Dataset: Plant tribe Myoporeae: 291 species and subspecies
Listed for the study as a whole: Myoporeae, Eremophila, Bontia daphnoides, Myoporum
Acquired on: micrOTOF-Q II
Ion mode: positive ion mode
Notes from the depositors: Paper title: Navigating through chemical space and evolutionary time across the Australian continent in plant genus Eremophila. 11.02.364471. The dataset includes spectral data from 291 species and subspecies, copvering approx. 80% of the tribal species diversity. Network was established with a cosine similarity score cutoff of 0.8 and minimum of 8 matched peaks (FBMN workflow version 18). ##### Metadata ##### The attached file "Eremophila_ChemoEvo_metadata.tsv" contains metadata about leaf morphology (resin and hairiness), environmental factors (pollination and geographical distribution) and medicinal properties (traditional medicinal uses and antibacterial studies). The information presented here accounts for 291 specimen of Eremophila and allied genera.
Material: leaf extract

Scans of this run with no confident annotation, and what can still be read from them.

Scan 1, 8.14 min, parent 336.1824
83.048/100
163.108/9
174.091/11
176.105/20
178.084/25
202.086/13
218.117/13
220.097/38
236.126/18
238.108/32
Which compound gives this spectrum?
Likely formula C18H25NO5 ([M+H]+, ion C18H26NO5+).

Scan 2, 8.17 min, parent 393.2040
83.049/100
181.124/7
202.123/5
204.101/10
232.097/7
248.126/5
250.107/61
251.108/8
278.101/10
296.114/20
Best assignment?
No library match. Candidate ion formulas, none certain: C20H29N2O6+ 0.30.

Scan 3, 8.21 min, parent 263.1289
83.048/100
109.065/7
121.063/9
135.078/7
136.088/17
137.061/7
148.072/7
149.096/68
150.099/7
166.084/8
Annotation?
Likely formula C15H18O4 ([M+H]+, ion C15H19O4+).
Candidates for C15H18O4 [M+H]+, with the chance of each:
0.13 C=C1C(=O)OCC1CC(=O)C(C)=CC(=O)C=C(C)C
0.87 other

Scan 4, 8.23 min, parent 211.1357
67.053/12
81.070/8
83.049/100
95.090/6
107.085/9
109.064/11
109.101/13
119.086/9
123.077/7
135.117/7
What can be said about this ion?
Best ion formula, uncertain: C12H19O3+.

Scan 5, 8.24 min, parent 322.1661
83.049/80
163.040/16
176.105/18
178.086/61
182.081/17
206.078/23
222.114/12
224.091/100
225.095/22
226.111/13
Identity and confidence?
Best ion formula, uncertain: C17H24NO5+.

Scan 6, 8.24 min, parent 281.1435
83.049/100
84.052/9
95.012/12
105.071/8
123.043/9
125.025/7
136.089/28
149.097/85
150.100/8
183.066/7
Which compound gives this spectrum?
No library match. Candidate ion formulas, none certain: C15H22ClN2O+ 0.19.

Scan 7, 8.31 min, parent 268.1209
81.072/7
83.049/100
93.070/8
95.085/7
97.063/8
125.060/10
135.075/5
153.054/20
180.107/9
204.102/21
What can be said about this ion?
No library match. Formula: undetermined. Losses from the precursor: CH2O2 + H2O to 204.102. By mass alone: 93.070 C7H9+.

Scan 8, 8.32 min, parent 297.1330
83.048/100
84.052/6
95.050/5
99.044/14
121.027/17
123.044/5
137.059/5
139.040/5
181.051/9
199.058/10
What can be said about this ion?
Best ion formula, uncertain: C15H21O6+.
Candidates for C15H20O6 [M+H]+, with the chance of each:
0.22 6,7-dihydrophomopsolide A, CC=C(C)C(=O)OC1C=CC(=O)OC1CCC(=O)C(C)O
0.07 Phomopsolid B, CC=C(C)C(=O)OC1C=CC(=O)OC1C=CC(O)C(C)O
0.71 other

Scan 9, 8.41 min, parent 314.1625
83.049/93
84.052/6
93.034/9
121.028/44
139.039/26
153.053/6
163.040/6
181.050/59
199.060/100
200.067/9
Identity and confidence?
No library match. Candidate ion formulas, none certain: C15H24NO6+ 0.60.

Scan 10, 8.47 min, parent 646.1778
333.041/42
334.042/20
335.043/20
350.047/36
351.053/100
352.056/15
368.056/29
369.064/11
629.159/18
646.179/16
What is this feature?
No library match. Candidate ion formulas, none certain: C30H32NO15+ 0.18.

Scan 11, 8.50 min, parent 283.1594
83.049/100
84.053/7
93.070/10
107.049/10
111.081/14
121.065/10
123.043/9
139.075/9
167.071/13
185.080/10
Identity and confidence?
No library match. Formula: undetermined. By mass alone: 93.070 C7H9+.

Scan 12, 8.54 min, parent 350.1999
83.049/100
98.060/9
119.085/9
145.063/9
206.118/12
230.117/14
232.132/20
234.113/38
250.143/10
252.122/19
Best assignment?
Best ion formula, uncertain: C19H28NO5+. This ion alone may not settle the call.

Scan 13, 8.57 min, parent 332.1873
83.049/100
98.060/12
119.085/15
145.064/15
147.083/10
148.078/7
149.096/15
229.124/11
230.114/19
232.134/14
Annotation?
Best ion formula, uncertain: C19H26NO4+.

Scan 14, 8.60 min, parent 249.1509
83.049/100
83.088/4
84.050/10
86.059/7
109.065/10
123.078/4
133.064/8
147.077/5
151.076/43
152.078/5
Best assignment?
Likely formula C15H20O3 ([M+H]+, ion C15H21O3+).
Candidates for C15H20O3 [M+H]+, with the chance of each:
0.23 Dehydrongaione, CC(C)=CC(=O)CC1(C)CCC(c2ccoc2)O1
0.08 1-(furan-3-yl)-4,8-dimethylnon-7-ene-1,6-dione, CC(C)=CC(=O)CC(C)CCC(=O)c1ccoc1
0.07 CC(C)=CC(=O)C1C(C)CCC1(O)c1ccoc1
0.62 other

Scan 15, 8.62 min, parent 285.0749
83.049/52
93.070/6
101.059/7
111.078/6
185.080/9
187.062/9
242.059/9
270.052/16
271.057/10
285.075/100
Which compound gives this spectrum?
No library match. Formula: undetermined. By mass alone: 93.070 C7H9+.
